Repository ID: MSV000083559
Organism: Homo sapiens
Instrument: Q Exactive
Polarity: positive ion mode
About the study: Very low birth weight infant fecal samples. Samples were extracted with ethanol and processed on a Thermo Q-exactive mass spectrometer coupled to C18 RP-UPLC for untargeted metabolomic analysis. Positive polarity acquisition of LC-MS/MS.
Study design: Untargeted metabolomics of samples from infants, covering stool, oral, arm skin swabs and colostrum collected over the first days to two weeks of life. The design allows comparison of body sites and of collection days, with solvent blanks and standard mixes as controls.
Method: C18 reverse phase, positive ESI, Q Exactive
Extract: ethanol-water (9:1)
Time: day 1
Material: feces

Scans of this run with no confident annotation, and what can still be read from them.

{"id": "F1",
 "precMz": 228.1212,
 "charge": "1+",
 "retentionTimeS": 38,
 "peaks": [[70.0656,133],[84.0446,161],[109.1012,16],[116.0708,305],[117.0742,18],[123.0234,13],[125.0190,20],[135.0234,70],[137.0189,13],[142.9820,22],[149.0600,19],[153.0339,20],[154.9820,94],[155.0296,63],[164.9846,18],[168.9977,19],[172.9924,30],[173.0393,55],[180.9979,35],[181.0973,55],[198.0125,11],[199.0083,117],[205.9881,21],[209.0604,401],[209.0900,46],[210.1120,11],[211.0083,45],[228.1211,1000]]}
Best ion formula, uncertain: C9H19NNaO4+.

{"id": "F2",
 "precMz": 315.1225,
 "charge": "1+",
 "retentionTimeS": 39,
 "peaks": [[105.0336,150,"C7H5O+ benzoyl"],[149.0600,1000,"C9H9O2+ (piece *CCOC(=O)c1ccccc1)"],[150.0633,100]]}
[M+H]+ of C18H18O5, probably Diethylene glycol dibenzoate, O=C(OCCOCCOC(=O)c1ccccc1)c1ccccc1.
Structure candidates for C18H18O5 [M+H]+, most likely first: Diethylene glycol dibenzoate, O=C(OCCOCCOC(=O)c1ccccc1)c1ccccc1 0.84; none of these 0.16

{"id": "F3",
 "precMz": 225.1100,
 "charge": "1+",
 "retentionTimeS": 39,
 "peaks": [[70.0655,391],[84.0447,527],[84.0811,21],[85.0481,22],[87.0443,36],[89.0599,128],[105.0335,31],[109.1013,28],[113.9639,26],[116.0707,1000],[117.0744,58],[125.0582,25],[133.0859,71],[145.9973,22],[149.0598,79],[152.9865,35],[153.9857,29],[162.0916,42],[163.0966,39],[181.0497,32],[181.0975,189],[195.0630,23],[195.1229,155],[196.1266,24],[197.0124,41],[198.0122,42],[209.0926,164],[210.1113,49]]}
Fragments with one fitting formula: 116.0707 C5H10NO2+, 89.0599 C4H9O2+, 70.0655 C4H8N+. Formula: undetermined. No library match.

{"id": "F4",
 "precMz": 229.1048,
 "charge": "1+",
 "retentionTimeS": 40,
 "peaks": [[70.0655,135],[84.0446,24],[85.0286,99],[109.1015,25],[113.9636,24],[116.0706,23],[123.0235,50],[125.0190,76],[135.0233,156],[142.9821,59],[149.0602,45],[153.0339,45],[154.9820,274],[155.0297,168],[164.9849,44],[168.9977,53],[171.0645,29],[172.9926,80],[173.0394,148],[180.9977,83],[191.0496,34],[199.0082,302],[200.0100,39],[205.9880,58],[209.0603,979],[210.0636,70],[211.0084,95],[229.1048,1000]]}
Fragments with one fitting formula: 70.0655 C4H8N+. Formula: undetermined. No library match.

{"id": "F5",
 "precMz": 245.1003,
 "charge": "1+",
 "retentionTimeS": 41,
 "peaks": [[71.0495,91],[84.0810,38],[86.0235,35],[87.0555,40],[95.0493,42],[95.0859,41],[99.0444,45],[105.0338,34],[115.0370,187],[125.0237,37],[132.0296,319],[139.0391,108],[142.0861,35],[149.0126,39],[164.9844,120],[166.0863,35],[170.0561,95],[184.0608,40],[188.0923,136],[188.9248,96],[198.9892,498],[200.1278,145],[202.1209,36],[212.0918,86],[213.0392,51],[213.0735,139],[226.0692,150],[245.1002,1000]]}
Best ion formula, uncertain: C9H18NaO6+. A better scan would help confirm this.

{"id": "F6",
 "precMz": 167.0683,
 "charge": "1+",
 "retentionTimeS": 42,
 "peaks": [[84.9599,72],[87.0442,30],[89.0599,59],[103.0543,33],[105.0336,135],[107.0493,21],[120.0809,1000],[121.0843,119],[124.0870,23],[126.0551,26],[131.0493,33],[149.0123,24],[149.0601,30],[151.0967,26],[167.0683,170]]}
Fragments with one fitting formula: 89.0599 C4H9O2+. Formula: undetermined. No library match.

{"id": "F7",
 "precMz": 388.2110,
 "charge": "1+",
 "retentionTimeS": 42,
 "peaks": [[72.0810,59,"C4H10N+"],[74.0967,221,"C4H12N+"],[89.0599,1000],[116.0112,57],[120.1341,57],[133.0862,617],[140.0688,429],[149.0131,64],[163.0758,249,"C10H11O2+"],[177.1130,120],[225.0411,65],[276.3006,69],[300.0411,103],[371.2284,119]]}
Best ion formula, uncertain: C22H30NO5+.

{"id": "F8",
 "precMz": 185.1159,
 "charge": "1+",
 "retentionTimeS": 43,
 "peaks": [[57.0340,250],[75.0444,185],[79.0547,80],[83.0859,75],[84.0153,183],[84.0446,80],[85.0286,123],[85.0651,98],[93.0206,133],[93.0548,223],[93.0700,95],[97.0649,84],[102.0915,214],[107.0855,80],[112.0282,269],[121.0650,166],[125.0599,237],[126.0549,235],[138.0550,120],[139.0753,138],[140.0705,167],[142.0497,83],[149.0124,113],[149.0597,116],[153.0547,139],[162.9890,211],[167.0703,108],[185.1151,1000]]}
Precursor loses C2H6O to 139.0753. Fragments with one fitting formula: 107.0855 C8H11+, 93.0700 C7H9+, 93.0548 C3H9O3+, 85.0286 C4H5O2+, 83.0859 C6H11+, 79.0547 C6H7+, 75.0444 C3H7O2+, 57.0340 C3H5O+. Formula: undetermined. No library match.

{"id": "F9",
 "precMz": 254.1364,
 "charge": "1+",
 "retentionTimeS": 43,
 "peaks": [[57.0705,75,"C4H9+"],[67.0548,36],[69.0702,34],[81.0700,35],[83.0855,32],[87.0443,660,"C4H7O2+"],[89.0600,41,"C4H9O2+"],[95.0493,27],[95.0858,75,"C7H11+"],[97.0648,41,"C6H9O+"],[97.1013,35],[103.0391,37],[107.0107,40,"C4H4NaO2+"],[107.0856,36],[109.1014,66,"C8H13+"],[121.1015,34],[123.0552,39],[131.0705,130,"C6H11O3+"],[148.0366,29],[149.0122,32],[149.0599,36],[161.0296,198],[163.0271,40],[195.0629,1000,"C8H12NaO4+ (C3H9N lost)"],[196.0668,105],[219.1223,54],[237.0739,61],[254.1350,152,"C11H21NNaO4+ precursor"]]}
Ion C11H21NNaO4+, likely [M+Na]+ of C11H21NO4; structure open.

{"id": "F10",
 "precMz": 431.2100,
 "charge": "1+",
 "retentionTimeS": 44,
 "peaks": [[84.0446,335,"C4H6NO+"],[89.0600,196,"C4H9O2+"],[101.0709,41,"C4H9N2O+"],[126.0551,1000,"C6H8NO2+"],[127.0583,46],[133.0860,65,"C6H13O3+"],[138.0553,140,"C7H8NO2+"],[140.0684,398,"C5H8N4O+•"],[168.0661,60,"C8H10NO3+"],[169.0980,36],[204.0869,388,"C8H14NO5+"],[211.1080,414,"C10H15N2O3+"],[228.1342,159,"C10H18N3O3+"]]}
Best ion formula, uncertain: C18H31N4O8+.

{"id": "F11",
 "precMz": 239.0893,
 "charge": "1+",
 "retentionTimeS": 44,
 "peaks": [[59.0497,254,"C3H7O+"],[73.0288,105,"C3H5O2+"],[89.0599,608,"C4H9O2+"],[90.9478,69],[105.0337,528,"C7H5O+"],[106.0369,46],[107.9505,49],[120.0811,70],[125.9611,43],[131.9506,58],[133.0860,300,"C6H13O3+"],[133.9663,93],[145.9662,97],[149.0601,49,"C9H9O2+ (CH7NaO3 lost)"],[149.9612,113],[151.9769,143],[163.0756,524,"C10H11O2+ (H5NaO3 lost)"],[163.9769,156],[164.0793,56],[164.9849,145],[165.9929,82],[177.1122,44],[177.9925,715],[178.9954,68],[189.9924,69],[195.1229,422],[208.0032,72],[239.0892,1000,"C10H16NaO5+ precursor"]]}
Best ion formula, uncertain: C10H16NaO5+. A better scan would help confirm this.

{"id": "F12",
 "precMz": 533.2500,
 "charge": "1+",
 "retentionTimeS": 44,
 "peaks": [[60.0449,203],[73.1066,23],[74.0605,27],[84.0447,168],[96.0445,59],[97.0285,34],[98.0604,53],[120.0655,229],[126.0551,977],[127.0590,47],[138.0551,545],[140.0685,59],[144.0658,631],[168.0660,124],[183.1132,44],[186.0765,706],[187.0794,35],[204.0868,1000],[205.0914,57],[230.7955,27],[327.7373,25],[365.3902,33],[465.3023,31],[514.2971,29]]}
Fragments with one fitting formula: 144.0658 C6H10NO3+, 120.0655 C4H10NO3+, 84.0447 C4H6NO+, 60.0449 C2H6NO+. Formula: undetermined. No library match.

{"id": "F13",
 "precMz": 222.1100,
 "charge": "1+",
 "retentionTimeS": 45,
 "peaks": [[56.9654,43],[58.0657,86,"C3H8N+"],[73.0288,533,"C3H5O2+"],[87.0441,41,"C4H7O2+"],[89.0599,312],[91.0544,51,"C7H7+"],[95.0494,35],[99.0440,37],[105.0338,148,"C7H5O+"],[107.0705,34],[119.0496,114,"C8H7O+"],[119.0730,52],[120.0810,254,"C8H10N+"],[126.0552,49,"C6H8NO2+ (C6H8O lost)"],[131.0017,149],[133.0862,113],[138.0551,43,"C7H8NO2+ (C5H8O lost)"],[141.0911,36],[149.0125,381],[158.0969,146,"C11H12N+ (CH2O2 + H2O lost)"],[159.1001,31],[163.0392,41,"C9H7O3+ (C3H9N lost)"],[167.0230,95],[176.1073,1000,"C11H14NO+ (CH2O2 lost)"],[177.1112,144],[178.1228,103,"C11H16NO+ (CO2 lost)"],[195.1231,69],[222.1128,292,"C12H16NO3+ precursor"]]}
Ion C12H16NO3+, likely [M+H]+ of C12H15NO3; structure open.

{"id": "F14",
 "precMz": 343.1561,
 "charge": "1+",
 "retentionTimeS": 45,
 "peaks": [[87.0442,35],[89.0599,157],[105.0337,610,"C7H5O+"],[106.0370,42],[133.0861,91],[140.0681,22],[163.0756,1000,"C10H11O2+"],[164.0790,128],[306.0972,31],[324.1084,23],[327.2005,50]]}
Tentatively Di(propylene glycol) dibenzoate, CC(COCC(C)OC(=O)c1ccccc1)OC(=O)c1ccccc1 or a related isomer (C20H22O5, [M+H]+). A better scan would help confirm this.
Structure candidates for C20H22O5 [M+H]+, most likely first: Di(propylene glycol) dibenzoate, CC(COCC(C)OC(=O)c1ccccc1)OC(=O)c1ccccc1 0.44; 2-(2-benzoyloxypropoxy)propyl benzoate, CC(COC(=O)c1ccccc1)OCC(C)OC(=O)c1ccccc1 0.08; 3-(3-benzoyloxypropoxy)propyl benzoate, O=C(OCCCOCCCOC(=O)c1ccccc1)c1ccccc1 0.07; 2-(1-benzoyloxypropan-2-yloxy)propyl benzoate, CC(COC(=O)c1ccccc1)OC(C)COC(=O)c1ccccc1 0.06; none of these 0.35

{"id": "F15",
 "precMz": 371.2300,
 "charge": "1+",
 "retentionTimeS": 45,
 "peaks": [[73.0288,155,"C3H5O2+"],[73.0471,62],[87.0441,34],[89.0599,1000,"C4H9O2+"],[90.0629,33],[91.0575,268],[130.0865,38],[131.0707,38],[133.0862,539,"C6H13O3+"],[134.0890,29],[140.0683,391],[147.1132,40],[152.0704,36],[157.0833,38],[177.1129,119,"C8H17O4+"],[189.0432,29],[191.0591,52],[205.0474,149],[219.0546,157],[221.0773,30],[266.0764,117],[285.0087,121],[286.0102,32],[327.2014,152,"C14H31O8+ (C2H4O lost)"],[339.1051,102],[340.1094,28],[355.0711,120],[371.2282,139,"C16H35O9+ precursor"]]}
Likely Octaethylene glycol, OCCOCCOCCOCCOCCOCCOCCOCCO or a close isomer (C16H34O9, [M+H]+). Class: Organooxygen compounds.
Structure candidates for C16H34O9 [M+H]+, most likely first: Octaethylene glycol, OCCOCCOCCOCCOCCOCCOCCOCCO 0.49; none of these 0.51

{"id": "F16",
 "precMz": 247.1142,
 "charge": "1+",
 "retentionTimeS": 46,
 "peaks": [[56.0501,21],[86.0966,77],[88.0396,41],[89.0235,126,"C3H5O3+"],[104.0533,76],[116.0708,115],[124.0870,92],[132.1021,77],[141.1023,23],[164.9846,37],[173.0123,42],[191.0497,63],[201.1239,62],[202.1212,40],[202.1438,21],[215.0895,1000,"C8H16NaO5+ (CH4O lost)"],[216.0926,88],[247.1152,539,"C9H20NaO6+ precursor"]]}
Best ion formula, uncertain: C9H20NaO6+. A better scan would help confirm this.

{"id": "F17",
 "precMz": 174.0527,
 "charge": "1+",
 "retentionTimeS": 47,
 "peaks": [[55.0548,49,"C4H7+"],[59.0497,93,"C3H7O+"],[69.0340,63,"C4H5O+"],[71.0495,51,"C4H7O+"],[81.0701,82,"C6H9+ (C2NNaO2 lost)"],[83.0495,48,"C5H7O+ (C3H2NNaO lost)"],[84.0151,61],[85.0286,66,"C4H5O2+ (C4H4NNa lost)"],[87.0443,1000,"C4H7O2+ (C4H2NNa lost)"],[95.0857,54],[97.0649,66,"C6H9O+ (C2NNaO lost)"],[99.0441,66,"C5H7O2+ (C3H2NNa lost)"],[101.0599,67],[105.0387,197],[109.0648,91,"C7H9O+ (CNNaO lost)"],[109.1014,50],[111.0808,46],[112.0282,72],[114.0440,49],[127.0753,60],[133.0515,194,"C8H7NO+•"],[137.0600,76,"C8H9O2+ (NNa lost)"],[142.0569,51],[142.9819,53],[148.9773,80],[149.0123,58],[150.0150,64],[174.0528,500,"C8H9NNaO2+ precursor"]]}
Ion C8H9NNaO2+, likely [M+Na]+ of C8H9NO2; structure open. This ion alone may not settle the call.

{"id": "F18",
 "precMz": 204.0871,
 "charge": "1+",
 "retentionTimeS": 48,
 "peaks": [[60.0449,353,"C2H6NO+"],[73.0287,215,"C3H5O2+"],[81.0702,163,"C6H9+"],[84.0447,642,"C4H6NO+"],[85.0286,171,"C4H5O2+"],[96.0445,141,"C5H6NO+"],[97.0285,131,"C5H5O2+"],[97.0648,141,"C6H9O+"],[99.0442,159,"C5H7O2+"],[109.0651,246,"C7H9O+ (CH5NO4 lost)"],[112.0282,440],[113.9637,262],[114.0551,178,"C5H8NO2+ (C3H6O3 lost)"],[121.0649,176],[125.0598,127,"C7H9O2+ (CH5NO3 lost)"],[126.0551,1000,"C6H8NO2+ (C2H6O3 lost)"],[131.9744,138],[133.0519,171,"C8H7NO+•"],[138.0549,945,"C7H8NO2+ (CH6O3 lost)"],[139.0755,130],[141.0912,173],[144.0656,291,"C6H10NO3+ (C2H4O2 lost)"],[145.0077,143],[149.0123,226],[163.0183,412],[169.0863,292],[181.0291,202],[204.0871,214,"C8H14NO5+ precursor"]]}
Likely N-acetylglucosamine, CC(=O)NC1C(O)OC(CO)C(O)C1O or a close isomer (C8H15NO6, [M+H-H2O]+).
Structure candidates, most likely first: N-acetylglucosamine, CC(=O)NC1C(O)OC(CO)C(O)C1O as [M+H-H2O]+ 0.48; N-Acetyl-D-Mannosamine, CC(=O)NC(C=O)C(O)C(O)C(O)CO as [M+H-H2O]+ 0.11; CC1=NC2C(O1)OC(CO)C(O)C2O as [M+H]+ 0.04; none of these 0.37

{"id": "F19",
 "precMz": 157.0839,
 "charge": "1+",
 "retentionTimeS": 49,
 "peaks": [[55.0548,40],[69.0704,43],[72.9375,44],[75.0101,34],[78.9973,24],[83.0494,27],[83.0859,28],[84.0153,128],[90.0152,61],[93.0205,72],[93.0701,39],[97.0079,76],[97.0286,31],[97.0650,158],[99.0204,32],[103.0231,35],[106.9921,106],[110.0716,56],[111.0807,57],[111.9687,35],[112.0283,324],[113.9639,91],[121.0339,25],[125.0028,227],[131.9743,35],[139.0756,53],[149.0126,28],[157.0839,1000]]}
Best ion formula, uncertain: C6H14NaO3+. A better scan would help confirm this.
